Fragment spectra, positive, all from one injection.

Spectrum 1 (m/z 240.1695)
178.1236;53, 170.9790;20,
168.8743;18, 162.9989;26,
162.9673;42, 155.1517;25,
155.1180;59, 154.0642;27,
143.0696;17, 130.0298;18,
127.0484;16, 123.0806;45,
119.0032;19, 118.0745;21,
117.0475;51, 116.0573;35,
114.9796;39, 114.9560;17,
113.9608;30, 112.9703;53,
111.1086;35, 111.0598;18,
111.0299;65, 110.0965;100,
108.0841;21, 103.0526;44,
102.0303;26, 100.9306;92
Small ions: 155.1180 C8H15N2O+, 110.0965 C7H12N+. Eluted at 464 s.

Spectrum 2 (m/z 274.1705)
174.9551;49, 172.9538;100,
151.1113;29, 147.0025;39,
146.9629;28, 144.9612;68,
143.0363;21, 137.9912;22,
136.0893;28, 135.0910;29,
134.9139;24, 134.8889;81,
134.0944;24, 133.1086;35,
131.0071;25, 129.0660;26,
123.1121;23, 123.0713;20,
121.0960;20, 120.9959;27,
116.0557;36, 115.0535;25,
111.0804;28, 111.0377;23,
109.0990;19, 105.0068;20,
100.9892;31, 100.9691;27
Unknown. Eluted at 478 s.

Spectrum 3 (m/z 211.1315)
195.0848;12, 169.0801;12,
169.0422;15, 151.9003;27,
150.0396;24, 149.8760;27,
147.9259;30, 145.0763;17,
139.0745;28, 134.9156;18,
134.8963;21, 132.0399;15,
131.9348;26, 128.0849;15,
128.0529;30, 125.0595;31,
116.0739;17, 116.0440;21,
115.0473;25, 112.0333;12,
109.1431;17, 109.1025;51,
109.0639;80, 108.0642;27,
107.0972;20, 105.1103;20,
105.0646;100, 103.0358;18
Small ions: 125.0595 C7H9O2+. Eluted at 486 s.

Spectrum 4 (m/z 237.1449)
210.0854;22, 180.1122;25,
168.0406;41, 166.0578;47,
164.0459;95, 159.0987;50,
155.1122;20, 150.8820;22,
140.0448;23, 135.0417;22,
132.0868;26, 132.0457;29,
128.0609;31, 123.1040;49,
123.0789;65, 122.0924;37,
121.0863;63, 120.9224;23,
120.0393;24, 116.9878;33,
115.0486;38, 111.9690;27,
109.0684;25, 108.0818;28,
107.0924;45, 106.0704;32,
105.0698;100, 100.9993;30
Precursor loses C6H6 to 159.0987. Small ions: 121.0863 C5H13O3+. Eluted at 460 s.

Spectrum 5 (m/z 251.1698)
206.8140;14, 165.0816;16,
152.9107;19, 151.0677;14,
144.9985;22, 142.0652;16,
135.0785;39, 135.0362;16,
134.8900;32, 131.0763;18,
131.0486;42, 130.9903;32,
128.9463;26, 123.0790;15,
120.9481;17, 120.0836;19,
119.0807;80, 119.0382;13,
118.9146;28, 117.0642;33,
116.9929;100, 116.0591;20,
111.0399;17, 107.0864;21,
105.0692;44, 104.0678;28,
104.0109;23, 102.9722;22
Unknown. Eluted at 458 s.

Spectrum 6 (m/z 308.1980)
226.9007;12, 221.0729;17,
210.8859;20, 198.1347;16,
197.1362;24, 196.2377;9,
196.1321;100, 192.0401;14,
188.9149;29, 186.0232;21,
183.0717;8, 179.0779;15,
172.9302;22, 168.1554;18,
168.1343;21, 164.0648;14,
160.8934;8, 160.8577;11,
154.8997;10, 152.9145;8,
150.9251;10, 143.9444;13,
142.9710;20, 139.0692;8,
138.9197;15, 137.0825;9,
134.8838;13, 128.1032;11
Tentative composition C16H26N3O3+. This scan alone may not settle the call. Some main peaks are unassigned, so the spectrum may be mixed. Eluted at 473 s.

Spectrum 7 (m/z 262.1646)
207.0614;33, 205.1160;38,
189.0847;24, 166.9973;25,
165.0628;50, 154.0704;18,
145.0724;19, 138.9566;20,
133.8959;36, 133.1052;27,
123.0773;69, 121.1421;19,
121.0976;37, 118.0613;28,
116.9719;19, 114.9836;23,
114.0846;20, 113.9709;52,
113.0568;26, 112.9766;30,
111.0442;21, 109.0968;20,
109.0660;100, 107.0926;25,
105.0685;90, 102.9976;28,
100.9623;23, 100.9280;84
Tentative composition C12H24NO5+. This scan alone may not settle the call. Some main peaks are unassigned, so the spectrum may be mixed. Eluted at 468 s.

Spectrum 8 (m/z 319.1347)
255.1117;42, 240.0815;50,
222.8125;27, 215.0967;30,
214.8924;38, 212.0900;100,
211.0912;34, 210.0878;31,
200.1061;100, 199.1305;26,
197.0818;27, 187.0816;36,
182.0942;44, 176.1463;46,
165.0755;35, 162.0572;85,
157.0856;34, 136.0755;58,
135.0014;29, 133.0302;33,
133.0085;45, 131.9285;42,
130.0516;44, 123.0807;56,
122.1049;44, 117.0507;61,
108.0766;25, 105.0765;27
Small ions: 157.0856 C8H13O3+. Eluted at 469 s.

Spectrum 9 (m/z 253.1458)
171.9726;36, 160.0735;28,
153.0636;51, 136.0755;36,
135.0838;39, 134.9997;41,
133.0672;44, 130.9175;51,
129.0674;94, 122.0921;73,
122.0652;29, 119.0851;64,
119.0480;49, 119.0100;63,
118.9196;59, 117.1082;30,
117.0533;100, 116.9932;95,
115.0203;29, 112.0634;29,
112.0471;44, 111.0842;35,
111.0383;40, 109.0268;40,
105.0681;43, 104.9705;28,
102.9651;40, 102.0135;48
Not annotated. Eluted at 467 s.

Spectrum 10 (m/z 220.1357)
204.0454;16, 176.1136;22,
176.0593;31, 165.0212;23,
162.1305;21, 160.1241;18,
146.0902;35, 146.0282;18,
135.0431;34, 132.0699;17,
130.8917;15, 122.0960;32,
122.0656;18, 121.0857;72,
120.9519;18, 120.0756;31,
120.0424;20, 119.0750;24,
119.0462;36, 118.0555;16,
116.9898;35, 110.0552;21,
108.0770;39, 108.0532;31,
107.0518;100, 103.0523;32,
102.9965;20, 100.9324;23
Unassigned. Eluted at 471 s.

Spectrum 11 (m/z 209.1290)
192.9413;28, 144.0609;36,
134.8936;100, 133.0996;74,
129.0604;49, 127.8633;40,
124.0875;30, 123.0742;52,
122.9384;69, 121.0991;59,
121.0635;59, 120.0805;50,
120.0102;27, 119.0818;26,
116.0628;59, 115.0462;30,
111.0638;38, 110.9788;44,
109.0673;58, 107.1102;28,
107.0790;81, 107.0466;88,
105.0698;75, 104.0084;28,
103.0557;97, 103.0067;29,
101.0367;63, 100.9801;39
Tentative composition C11H17N2O2+. This scan alone may not settle the call. Some main peaks are unassigned, so the spectrum may be mixed. Eluted at 466 s.

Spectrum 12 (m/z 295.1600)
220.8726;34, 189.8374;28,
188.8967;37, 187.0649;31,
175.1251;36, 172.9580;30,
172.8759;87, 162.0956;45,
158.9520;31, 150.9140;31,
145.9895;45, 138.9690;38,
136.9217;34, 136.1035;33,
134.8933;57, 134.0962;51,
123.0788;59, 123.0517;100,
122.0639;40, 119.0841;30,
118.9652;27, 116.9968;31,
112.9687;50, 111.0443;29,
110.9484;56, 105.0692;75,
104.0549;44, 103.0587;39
Small ions: 134.0962 C9H12N+. Eluted at 459 s.

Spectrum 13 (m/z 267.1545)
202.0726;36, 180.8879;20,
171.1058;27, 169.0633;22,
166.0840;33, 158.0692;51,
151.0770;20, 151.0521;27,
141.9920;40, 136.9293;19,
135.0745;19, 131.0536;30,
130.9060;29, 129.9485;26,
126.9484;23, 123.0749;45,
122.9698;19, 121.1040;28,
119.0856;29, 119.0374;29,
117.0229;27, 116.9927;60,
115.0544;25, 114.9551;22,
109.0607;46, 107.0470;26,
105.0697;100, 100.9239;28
Small ions: 119.0856 C9H11+. Eluted at 455 s.

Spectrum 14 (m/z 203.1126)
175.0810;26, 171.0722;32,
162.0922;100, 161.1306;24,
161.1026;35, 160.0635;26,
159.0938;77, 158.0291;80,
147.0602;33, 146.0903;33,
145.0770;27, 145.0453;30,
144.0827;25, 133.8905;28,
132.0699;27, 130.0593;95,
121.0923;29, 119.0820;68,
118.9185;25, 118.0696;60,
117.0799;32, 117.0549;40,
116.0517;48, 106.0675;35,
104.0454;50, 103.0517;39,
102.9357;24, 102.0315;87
Precursor loses C2H4 to 175.0810, C2H2O to 161.1026. Small ions: 119.0820 C4H11N2O2+. Eluted at 487 s.

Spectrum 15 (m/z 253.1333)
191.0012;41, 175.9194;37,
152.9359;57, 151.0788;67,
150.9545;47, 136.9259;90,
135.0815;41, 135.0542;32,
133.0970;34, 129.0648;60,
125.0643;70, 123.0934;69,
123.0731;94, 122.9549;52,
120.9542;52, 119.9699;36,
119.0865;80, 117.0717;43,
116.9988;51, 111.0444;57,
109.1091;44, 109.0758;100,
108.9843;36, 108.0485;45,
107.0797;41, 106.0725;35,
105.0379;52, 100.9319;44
Small ions: 133.0970 C5H13N2O2+, 109.0758 C6H9N2+. Eluted at 482 s.

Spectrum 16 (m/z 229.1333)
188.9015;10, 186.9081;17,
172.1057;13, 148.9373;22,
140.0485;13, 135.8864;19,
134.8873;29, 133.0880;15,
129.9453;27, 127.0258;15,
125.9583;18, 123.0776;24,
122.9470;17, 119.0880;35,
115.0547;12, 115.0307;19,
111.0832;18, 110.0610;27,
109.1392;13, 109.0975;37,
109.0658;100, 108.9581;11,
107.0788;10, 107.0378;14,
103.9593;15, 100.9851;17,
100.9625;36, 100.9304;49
Small ions: 115.0547 C9H7+. Eluted at 456 s.

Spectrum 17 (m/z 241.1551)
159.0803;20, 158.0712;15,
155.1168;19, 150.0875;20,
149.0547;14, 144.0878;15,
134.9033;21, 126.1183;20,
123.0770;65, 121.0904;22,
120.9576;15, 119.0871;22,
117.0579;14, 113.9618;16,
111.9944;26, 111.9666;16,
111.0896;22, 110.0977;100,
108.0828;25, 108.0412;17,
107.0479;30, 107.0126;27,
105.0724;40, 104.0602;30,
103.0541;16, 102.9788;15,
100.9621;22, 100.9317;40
Tentative composition C12H21N2O3+. This scan alone may not settle the call. Some main peaks are unassigned, so the spectrum may be mixed. Eluted at 454 s.

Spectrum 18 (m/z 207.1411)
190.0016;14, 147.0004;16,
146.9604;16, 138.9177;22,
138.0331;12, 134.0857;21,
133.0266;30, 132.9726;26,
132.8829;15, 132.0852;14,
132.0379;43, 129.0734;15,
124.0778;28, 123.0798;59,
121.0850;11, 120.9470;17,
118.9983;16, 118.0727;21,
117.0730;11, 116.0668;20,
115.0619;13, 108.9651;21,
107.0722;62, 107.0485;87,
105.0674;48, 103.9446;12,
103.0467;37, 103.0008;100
No annotation. Eluted at 465 s.

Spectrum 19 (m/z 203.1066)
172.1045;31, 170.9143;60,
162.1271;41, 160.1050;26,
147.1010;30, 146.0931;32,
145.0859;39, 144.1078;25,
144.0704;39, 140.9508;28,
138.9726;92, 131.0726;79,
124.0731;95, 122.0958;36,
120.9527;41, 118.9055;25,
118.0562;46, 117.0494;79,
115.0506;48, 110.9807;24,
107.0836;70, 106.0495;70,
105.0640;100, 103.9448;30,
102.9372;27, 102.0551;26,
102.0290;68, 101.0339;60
No annotation. Eluted at 483 s.

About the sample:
Listed for the study as a whole: rat, mouse
Acquired on: 6530 QTOF/MS
Preparation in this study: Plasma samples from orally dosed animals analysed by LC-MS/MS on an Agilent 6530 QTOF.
Sample: material: plasma; time: 2 h
Title: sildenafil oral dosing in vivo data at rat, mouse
